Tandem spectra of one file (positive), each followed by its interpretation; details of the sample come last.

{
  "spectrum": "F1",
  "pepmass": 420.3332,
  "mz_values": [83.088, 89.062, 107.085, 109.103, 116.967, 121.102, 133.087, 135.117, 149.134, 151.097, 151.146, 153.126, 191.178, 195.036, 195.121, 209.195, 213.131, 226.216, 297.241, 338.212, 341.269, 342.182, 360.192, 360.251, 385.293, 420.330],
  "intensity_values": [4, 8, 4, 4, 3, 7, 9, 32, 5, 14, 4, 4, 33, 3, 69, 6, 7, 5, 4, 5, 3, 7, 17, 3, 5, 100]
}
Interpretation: By mass alone: 149.134 C11H17+, 135.117 C10H15+, 133.087 C6H13O3+, 121.102 C9H13+, 107.085 C8H11+. Elutes at 49 s.

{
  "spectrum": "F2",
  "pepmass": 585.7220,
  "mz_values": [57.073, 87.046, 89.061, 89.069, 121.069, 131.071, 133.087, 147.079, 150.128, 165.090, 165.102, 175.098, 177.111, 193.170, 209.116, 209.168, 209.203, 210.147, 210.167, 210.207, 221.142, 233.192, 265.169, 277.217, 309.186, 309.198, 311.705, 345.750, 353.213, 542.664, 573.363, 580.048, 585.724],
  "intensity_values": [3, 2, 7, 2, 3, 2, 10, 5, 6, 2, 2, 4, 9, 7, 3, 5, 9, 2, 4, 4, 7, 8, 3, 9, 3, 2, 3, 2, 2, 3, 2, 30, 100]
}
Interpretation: By mass alone: 150.128 C10H16N+, 133.087 C6H13O3+, 89.061 C4H9O2+. Possible markers: 133.087 (polyethylene glycol unit), 89.061 (polyethylene glycol unit). Elutes at 37 s.

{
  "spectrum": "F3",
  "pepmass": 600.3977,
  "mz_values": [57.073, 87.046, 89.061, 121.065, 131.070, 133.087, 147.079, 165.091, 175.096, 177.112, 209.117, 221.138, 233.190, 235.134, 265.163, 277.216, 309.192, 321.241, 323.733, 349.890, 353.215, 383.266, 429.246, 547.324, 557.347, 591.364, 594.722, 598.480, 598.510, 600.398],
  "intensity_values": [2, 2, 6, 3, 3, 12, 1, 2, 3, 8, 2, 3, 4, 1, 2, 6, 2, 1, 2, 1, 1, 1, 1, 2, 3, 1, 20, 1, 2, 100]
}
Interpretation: By mass alone: 133.087 C6H13O3+, 89.061 C4H9O2+. Possible markers: 133.087 (polyethylene glycol unit), 89.061 (polyethylene glycol unit). Elutes at 47 s.

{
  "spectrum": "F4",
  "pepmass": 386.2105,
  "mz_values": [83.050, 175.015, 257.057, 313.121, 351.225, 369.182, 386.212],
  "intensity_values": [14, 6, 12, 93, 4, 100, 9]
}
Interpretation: Best ion formula, uncertain: C19H33NO5P+. Confidence 0.57. Elutes at 52 s.

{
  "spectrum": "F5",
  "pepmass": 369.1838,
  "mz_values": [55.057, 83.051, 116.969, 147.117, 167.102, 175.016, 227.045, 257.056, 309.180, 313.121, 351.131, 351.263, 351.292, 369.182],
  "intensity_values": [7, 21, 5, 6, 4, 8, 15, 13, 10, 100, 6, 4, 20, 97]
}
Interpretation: Neutral losses: C4H8 to 313.121. By mass alone: 147.117 C11H15+. Elutes at 49 s.

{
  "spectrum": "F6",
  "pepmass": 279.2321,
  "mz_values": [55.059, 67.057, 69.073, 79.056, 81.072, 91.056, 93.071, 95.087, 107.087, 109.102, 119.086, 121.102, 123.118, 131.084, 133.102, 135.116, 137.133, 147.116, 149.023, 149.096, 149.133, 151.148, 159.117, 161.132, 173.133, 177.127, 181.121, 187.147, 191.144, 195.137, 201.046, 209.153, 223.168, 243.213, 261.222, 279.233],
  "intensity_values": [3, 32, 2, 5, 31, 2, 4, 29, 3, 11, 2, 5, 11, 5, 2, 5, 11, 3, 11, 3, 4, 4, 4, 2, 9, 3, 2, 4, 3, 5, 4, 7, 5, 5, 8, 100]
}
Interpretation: Neutral losses: H2O to 261.222, C4H8 to 223.168. Composition C18H31O2+; not identified further. A better scan would help confirm this. Elutes at 46 s.

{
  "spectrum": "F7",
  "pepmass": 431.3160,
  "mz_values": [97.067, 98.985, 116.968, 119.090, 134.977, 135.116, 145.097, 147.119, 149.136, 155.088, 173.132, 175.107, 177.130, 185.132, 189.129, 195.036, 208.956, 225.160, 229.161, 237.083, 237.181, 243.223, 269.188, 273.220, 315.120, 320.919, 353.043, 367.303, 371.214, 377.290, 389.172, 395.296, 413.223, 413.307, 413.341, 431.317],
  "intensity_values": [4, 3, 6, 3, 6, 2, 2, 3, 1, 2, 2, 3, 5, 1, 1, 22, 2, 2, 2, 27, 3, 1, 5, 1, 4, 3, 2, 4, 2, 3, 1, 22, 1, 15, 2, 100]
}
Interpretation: Neutral losses: 2 H2O to 395.296. Best ion formula, uncertain: C27H43O4+. A better scan would help confirm this. Elutes at 46 s.

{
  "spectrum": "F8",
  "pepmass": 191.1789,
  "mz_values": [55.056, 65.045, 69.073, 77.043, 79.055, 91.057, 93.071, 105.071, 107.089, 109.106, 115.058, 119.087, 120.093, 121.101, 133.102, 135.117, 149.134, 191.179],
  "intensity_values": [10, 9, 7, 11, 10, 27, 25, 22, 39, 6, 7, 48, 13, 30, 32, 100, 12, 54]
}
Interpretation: Neutral losses: C4H8 to 135.117. Best ion formula, uncertain: C14H23+. A better scan would help confirm this. Confidence 0.84. Elutes at 51 s.

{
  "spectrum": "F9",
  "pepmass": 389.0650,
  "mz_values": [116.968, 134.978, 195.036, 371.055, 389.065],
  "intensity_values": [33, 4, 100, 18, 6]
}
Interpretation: The ion at 195.036 would be the monomer if this is a proton-bound dimer. Neutral losses: H2O to 371.055. Elutes at 49 s.

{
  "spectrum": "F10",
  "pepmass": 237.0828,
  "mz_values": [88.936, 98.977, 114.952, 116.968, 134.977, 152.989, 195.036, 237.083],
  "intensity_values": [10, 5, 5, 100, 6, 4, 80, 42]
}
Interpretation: Probably not a sample metabolite as such: calcium adduct ion, CaC8H21O3S+. Confidence 0.93. Elutes at 51 s.

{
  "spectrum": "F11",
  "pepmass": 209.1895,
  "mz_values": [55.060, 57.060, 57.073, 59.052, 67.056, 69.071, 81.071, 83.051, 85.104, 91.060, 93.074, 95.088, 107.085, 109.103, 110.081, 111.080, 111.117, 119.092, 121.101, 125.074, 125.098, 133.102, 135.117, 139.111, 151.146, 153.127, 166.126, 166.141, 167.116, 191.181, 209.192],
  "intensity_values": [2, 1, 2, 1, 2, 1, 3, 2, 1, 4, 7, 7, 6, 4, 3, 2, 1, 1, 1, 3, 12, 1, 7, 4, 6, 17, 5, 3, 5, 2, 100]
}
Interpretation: Neutral losses: C4H8 to 153.127. By mass alone: 135.117 C10H15+, 121.101 C9H13+, 111.117 C8H15+, 107.085 C8H11+, 69.071 C5H9+. Elutes at 51 s.

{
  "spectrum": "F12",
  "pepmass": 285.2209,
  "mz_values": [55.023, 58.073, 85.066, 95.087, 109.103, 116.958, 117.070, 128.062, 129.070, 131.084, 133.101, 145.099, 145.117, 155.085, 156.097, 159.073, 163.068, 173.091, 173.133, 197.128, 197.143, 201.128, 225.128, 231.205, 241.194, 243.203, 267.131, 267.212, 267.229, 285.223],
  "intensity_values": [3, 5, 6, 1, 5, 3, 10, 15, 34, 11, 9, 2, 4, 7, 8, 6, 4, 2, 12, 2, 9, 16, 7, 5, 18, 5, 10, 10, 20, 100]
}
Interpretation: By mass alone: 173.133 C13H17+, 155.085 C12H11+, 133.101 C10H13+, 129.070 C10H9+, 117.070 C9H9+, 85.066 C5H9O+. Elutes at 49 s.

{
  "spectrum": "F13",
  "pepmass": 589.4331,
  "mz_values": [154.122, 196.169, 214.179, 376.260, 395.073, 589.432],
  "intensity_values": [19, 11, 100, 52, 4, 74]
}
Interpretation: Ranked ion formulas (unconfirmed): C33H57N4O5+, score 0.09. Elutes at 37 s.

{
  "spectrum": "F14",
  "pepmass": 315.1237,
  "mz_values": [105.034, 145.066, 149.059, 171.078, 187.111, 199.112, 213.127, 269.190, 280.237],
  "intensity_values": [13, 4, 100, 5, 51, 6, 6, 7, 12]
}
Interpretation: Tentatively Diethylene glycol dibenzoate, O=C(OCCOCCOC(=O)c1ccccc1)c1ccccc1 (C18H18O5, [M+H]+). Confidence 0.65. Elutes at 41 s.
Candidates for C18H18O5 [M+H]+, with the chance of each: Diethylene glycol dibenzoate, O=C(OCCOCCOC(=O)c1ccccc1)c1ccccc1 (65%); something else (35%)

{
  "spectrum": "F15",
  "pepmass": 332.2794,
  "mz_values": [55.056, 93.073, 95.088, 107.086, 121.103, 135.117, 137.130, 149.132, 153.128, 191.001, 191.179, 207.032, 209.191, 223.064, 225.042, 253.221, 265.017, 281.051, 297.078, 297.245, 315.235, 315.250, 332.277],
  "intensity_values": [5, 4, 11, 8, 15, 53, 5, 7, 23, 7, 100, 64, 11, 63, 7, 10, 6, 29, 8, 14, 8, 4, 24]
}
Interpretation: By mass alone: 107.086 C8H11+. Elutes at 52 s.

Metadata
Organism: Rattus norvegicus
Material: mammary gland fat pad
Method: QTOF positive mode
Dataset: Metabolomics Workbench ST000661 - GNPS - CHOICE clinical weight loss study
